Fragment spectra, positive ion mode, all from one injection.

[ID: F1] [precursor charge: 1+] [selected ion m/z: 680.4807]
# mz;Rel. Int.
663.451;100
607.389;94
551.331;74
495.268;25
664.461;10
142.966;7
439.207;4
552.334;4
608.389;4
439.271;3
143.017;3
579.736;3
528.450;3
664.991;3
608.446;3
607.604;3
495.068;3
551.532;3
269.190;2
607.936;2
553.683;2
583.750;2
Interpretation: Ion formula C42H67NO4P+; adduct and structure open. Retention time: 6.0 min.

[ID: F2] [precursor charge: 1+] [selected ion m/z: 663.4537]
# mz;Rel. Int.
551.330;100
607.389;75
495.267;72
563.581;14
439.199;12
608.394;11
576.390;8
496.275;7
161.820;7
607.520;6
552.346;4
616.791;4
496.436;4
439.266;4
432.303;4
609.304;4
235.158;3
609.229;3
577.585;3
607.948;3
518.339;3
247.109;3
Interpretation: Likely Tris(2,4-di-tert-butylphenyl)phosphate, CC(C)(C)c1ccc(OP(=O)(Oc2ccc(C(C)(C)C)cc2C(C)(C)C)Oc2ccc(C(C)(C)C)cc2C(C)(C)C)c(C(C)(C)C)c1 (C42H63O4P, [M+H]+). Class: Organic phosphoric acids and derivatives. (p = 0.90). Retention time: 6.1 min.
Possible structures for C42H63O4P [M+H]+ (probability): Tris(2,4-di-tert-butylphenyl)phosphate, CC(C)(C)c1ccc(OP(=O)(Oc2ccc(C(C)(C)C)cc2C(C)(C)C)Oc2ccc(C(C)(C)C)cc2C(C)(C)C)c(C(C)(C)C)c1 90%; not listed 10%
Assigned peaks: 551.330: C34H48O4P+ loss of C8H16; 495.267: C30H40O4P+ loss of C12H24

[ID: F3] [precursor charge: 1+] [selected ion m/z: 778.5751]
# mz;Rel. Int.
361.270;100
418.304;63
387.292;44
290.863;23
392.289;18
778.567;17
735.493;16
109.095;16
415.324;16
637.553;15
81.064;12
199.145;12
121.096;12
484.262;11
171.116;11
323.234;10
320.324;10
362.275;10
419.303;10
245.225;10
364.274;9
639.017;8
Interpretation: Tentative composition C45H81NO7P+. Retention time: 6.2 min.

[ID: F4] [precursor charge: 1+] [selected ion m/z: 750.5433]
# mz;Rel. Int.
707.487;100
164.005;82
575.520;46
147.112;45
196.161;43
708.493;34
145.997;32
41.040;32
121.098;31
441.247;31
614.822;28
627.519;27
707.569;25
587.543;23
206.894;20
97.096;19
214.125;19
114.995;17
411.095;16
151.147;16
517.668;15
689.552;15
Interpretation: Tentatively the lipid PE O-36:3 (C41H78NO7P, [M+Na]+). Retention time: 6.2 min.

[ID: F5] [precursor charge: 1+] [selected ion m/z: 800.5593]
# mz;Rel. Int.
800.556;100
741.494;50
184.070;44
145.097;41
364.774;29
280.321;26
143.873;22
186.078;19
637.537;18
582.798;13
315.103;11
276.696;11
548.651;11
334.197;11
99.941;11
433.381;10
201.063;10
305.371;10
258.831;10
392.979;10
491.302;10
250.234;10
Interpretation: Tentative composition C45H80NNaO7P+. Another ion of the same compound would help confirm this. Retention time: 6.2 min.

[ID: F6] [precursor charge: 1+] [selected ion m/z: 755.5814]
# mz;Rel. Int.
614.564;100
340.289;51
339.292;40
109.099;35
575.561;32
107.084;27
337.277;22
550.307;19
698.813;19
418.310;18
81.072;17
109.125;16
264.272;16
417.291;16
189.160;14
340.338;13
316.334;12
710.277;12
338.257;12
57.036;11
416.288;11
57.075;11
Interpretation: Tentative composition C43H81NO7P+. The selected precursor is its M+1 isotope peak. Retention time: 6.3 min.

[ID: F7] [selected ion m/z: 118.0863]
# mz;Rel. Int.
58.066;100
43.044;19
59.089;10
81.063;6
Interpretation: Tentative composition C5H12NO2+. This scan alone may not settle the call. Retention time: 6.3 min.

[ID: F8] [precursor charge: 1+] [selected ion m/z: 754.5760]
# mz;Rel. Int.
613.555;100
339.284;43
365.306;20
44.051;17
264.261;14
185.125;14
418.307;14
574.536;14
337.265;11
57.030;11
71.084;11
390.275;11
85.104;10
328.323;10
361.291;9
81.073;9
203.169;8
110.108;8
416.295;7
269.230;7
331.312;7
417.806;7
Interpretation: Probably PE O-38:4, C43H80NO7P, as [M+H]+. (p = 0.74). Retention time: 6.3 min.
Assigned peaks: 613.555: C41H73O3+ loss of C2H8NO4P; 574.536: C41H68N+ loss of C2H13O7P; 418.307: C22H45NO4P+

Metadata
Preparation in this study: Lateral prostate snap-frozen, extracted with acetonitrile:isopropanol:water (3:3:2), dried, resuspended in 50% acetonitrile; Q-TOF LC-MS/MS positive mode.
Run type: pooled QC
Method: Q-TOF LC-MS/MS positive mode
Dataset: Metabolomics Workbench ST000331 - GNPS - Effects of Zinc on GI tract metabolites (Part 2: Prostate)
